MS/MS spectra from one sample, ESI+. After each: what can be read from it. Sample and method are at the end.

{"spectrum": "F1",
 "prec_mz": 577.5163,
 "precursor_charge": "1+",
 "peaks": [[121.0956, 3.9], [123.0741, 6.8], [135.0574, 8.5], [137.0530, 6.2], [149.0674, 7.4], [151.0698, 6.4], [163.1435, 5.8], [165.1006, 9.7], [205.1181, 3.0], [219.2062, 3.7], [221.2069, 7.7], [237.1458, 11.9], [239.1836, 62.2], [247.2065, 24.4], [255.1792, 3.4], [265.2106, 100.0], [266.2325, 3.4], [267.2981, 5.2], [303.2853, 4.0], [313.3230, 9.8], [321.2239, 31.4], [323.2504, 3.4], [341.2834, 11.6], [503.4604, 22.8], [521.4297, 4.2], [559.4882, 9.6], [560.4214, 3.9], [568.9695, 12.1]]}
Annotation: Ion formula probably C37H69O4+. It comes off at 3992 s.

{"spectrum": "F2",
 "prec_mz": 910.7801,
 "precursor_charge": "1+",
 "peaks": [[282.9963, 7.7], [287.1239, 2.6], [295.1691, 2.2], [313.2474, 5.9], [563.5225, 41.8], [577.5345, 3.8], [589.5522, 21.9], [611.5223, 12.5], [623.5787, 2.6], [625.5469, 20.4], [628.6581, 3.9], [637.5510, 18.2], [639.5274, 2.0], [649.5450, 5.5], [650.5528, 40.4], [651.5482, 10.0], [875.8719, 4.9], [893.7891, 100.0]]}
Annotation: Ion formula C58H104NO6+; adduct and structure open. This scan alone may not settle the call. It comes off at 4001 s.

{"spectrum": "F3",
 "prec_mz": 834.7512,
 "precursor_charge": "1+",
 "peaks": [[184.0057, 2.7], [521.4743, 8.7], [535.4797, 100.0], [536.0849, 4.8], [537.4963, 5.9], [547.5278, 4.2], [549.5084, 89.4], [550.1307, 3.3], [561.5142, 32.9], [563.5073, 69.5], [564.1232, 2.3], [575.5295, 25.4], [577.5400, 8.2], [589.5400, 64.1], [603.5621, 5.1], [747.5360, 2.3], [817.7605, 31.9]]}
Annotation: Ion formula C52H100NO6+; adduct and structure open. It comes off at 4007 s.

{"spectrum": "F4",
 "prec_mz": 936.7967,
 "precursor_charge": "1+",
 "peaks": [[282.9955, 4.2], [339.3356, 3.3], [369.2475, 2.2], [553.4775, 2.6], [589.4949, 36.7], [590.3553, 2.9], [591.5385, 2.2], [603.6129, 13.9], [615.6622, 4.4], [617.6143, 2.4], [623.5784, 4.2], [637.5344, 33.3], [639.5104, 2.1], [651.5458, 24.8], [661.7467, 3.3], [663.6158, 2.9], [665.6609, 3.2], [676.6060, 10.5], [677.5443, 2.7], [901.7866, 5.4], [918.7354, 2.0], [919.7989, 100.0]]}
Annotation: Ion formula probably C60H106NO6+. Likely class: Glycerolipids. (p = 0.86). It comes off at 4010 s.
Peak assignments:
- 589.4949 C41H65O2+
- 919.7989 C60H105NO5+•

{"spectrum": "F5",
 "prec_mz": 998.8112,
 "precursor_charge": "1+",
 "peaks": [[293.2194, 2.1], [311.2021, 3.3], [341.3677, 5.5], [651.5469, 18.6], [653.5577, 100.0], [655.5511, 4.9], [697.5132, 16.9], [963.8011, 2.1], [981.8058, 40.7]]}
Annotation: Ion formula probably C65H108NO6+. This scan alone may not settle the call. (p = 0.82). It comes off at 4012 s.
Peak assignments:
- 651.5469 C47H71O+
- 697.5132 C47H69O4+
- 981.8058 C65H107NO5+•

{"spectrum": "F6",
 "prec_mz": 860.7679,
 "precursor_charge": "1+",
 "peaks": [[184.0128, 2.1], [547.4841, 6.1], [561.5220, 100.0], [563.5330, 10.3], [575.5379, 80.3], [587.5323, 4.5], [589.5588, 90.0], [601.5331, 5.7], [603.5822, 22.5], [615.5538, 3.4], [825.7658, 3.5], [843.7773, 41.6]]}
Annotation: C54H102NO6+; most likely C54H98O6 as [M+NH4]+. No structure assigned. Likely class: Glycerolipids. This scan alone may not settle the call. (p = 0.91). It comes off at 4014 s.
Peak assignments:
- 561.5220 C37H69O3+
- 575.5379 C38H71O3+

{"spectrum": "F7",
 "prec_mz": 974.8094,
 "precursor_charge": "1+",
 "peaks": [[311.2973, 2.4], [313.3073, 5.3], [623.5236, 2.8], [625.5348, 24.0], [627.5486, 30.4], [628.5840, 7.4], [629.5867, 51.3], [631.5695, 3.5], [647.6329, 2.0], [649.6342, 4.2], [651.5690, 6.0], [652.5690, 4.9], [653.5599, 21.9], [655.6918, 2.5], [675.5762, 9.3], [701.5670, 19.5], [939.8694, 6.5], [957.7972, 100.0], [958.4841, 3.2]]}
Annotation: Ion formula probably C63H108NO6+. (p = 0.74). It comes off at 4015 s.
Peak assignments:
- 313.3073 C20H41O2+
- 627.5486 C45H71O+
- 628.5840 C38H78NO5+
- 651.5690 C44H75O3+
- 653.5599 C47H73O+
- 701.5670 C44H77O6+

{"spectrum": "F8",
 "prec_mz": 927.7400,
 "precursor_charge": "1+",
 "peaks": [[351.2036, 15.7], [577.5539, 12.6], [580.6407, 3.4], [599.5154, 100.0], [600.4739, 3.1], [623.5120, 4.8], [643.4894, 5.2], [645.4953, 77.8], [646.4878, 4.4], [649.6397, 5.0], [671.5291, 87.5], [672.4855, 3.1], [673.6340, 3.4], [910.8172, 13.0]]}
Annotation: Ion formula C59H100NaO6+; adduct and structure open. This scan alone may not settle the call. It comes off at 4016 s.

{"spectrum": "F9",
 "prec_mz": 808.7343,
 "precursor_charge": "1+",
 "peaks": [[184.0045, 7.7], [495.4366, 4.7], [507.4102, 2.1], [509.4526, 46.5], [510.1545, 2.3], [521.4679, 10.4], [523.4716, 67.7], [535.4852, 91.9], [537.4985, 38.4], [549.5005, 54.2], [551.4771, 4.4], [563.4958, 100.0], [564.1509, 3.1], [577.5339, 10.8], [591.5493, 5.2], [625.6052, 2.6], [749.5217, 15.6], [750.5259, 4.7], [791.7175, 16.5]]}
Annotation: Ion formula C50H98NO6+; adduct and structure open. It comes off at 4019 s.

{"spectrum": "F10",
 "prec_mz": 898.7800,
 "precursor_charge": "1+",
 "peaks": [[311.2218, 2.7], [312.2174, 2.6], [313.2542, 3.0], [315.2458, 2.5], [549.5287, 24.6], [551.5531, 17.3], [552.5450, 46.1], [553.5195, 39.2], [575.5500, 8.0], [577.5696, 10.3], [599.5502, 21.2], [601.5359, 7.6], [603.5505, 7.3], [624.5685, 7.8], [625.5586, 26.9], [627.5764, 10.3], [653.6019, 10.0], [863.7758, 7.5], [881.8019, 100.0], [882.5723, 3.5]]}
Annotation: Ion formula probably C57H104NO6+. It comes off at 4021 s.

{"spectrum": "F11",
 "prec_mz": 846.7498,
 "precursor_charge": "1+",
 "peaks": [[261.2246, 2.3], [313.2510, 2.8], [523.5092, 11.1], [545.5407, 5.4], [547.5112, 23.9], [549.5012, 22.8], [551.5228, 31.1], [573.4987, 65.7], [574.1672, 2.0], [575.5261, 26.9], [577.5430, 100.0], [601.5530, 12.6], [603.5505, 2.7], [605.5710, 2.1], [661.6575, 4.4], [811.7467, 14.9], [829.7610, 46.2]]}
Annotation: Ion formula probably C53H100NO6+. (p = 0.77). It comes off at 4024 s.
Peak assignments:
- 523.5092 C37H65N+•
- 575.5261 C37H69NO3+•
- 601.5530 C40H73O3+

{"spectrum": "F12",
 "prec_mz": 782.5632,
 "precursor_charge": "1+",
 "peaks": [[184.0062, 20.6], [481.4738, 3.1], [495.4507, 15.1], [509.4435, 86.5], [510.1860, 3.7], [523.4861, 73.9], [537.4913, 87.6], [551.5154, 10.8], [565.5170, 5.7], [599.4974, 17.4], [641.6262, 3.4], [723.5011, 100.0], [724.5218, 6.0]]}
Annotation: Ion formula probably C42H82NNaO8P+. Likely class: Glycerophospholipids. (p = 0.71). It comes off at 4036 s.
Peak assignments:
- 495.4507 C33H60NaO+
- 599.4974 C37H68NaO4+

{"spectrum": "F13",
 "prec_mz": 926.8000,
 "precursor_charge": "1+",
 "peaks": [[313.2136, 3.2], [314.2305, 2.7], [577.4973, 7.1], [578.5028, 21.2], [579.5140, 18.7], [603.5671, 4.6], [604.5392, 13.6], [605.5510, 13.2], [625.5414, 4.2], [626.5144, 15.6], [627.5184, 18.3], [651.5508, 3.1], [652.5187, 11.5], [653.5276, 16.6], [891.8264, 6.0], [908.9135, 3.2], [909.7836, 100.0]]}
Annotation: Ion formula probably C59H106NO6+. The selected precursor is its M+2 isotope peak. It comes off at 4038 s.

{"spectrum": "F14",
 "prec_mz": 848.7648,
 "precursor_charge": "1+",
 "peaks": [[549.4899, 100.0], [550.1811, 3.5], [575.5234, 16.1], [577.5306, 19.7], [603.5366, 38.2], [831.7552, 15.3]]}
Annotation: Ion formula C53H102NO6+; adduct and structure open. This scan alone may not settle the call. It comes off at 4040 s.

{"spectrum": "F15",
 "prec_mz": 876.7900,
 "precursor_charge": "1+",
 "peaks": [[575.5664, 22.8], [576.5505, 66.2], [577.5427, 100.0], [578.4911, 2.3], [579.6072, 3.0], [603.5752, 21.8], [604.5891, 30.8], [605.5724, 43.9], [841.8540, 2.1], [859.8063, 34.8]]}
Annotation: Ion formula probably C55H104NO6+. The selected precursor is its M+2 isotope peak. It comes off at 4043 s.

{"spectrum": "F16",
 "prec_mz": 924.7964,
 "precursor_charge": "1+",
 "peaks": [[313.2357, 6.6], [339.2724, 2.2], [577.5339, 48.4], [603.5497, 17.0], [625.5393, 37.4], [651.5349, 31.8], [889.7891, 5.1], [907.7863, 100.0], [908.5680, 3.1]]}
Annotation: Ion formula probably C59H106NO6+. (p = 0.84). It comes off at 4046 s.
Peak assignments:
- 313.2357 C18H33O4+
- 577.5339 C41H69O+
- 603.5497 C43H71O+
- 625.5393 C38H73O6+
- 651.5349 C43H71O4+

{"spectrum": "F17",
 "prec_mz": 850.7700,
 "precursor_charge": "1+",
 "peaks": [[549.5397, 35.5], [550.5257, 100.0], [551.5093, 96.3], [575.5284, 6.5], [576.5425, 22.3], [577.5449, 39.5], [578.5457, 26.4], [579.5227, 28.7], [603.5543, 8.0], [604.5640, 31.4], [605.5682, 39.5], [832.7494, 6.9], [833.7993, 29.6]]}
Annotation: Ion formula probably C53H102NO6+. The selected precursor is its M+2 isotope peak. It comes off at 4047 s.

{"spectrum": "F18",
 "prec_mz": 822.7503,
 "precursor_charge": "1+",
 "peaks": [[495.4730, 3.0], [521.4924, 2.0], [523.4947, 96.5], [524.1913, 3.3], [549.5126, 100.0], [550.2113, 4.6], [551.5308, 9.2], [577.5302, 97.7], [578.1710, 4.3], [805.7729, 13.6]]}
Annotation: Ion formula C51H100NO6+; adduct and structure open. This scan alone may not settle the call. It comes off at 4048 s.

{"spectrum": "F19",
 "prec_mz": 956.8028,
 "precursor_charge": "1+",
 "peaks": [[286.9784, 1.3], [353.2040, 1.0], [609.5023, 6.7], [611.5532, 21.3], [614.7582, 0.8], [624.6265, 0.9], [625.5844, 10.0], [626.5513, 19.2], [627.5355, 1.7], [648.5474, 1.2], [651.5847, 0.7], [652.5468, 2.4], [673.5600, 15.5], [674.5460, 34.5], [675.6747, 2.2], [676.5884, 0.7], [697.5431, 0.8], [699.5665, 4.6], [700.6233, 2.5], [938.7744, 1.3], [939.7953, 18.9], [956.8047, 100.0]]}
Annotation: Ion formula probably C63H106NO5+. (p = 0.64). It comes off at 4050 s.
Structure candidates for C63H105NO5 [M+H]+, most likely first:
- CCC=CCC=CCC=CCC=CCC=CCCCCCC(=O)OC(CC=CCC=CCC=CCC=CCC=CCC)CC(=O)NC(CO)C(O)CCCCCCCCCCCCCCCCCC (10%)
- CCC=CCC=CCC=CCC=CCC=CCCCCCC(=O)OC(CCCC=CCC=CCC=CCC=CCC=CCC)CC(=O)NC(CO)C(O)CCCCCCCCCCCCCCCC (9%)
- CCC=CCC=CCC=CCC=CCC=CCCCCCC(=O)OC(C=CCC=CCC=CCC=CCC=CCC)CC(=O)NC(CO)C(O)CCCCCCCCCCCCCCCCCCC (6%)
- CCC=CCC=CCC=CCC=CCC=CCCCCCC(=O)OC(CCCCCC=CC=CC=CC=CC=CCCC)CC(=O)NC(CO)C(O)CCCCCCCCCCCCCCCCC (5%)
- CCC=CCC=CCC=CCC=CCC=CCC=CCCC(=O)OC(CCCC=CCC=CCC=CCC=CCCCCC)CC(=O)NC(CO)C(O)CCCCCCCCCCCCCCCC (5%)
- not listed (65%)
Peak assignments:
- 609.5023 C44H65O+
- 611.5532 C45H71+
- 673.5600 C42H75NO5+•
- 674.5460 C45H72NO3+
- 675.6747 C49H87+
- 699.5665 C48H75O3+
- 700.6233 C45H82NO4+
- 956.8047 C63H106NO5+ precursor

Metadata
Species: Homo sapiens
Acquired on: LTQ Orbitrap Velos
Preparation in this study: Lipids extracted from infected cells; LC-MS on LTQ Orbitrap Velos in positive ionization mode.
Time: 0 h post-infection
Method: lipidomics, positive ionization, LTQ Orbitrap Velos
Treatment: icSARS-CoV infection
Dose: MOI 5
Material: cells
Strain: 2B4
Data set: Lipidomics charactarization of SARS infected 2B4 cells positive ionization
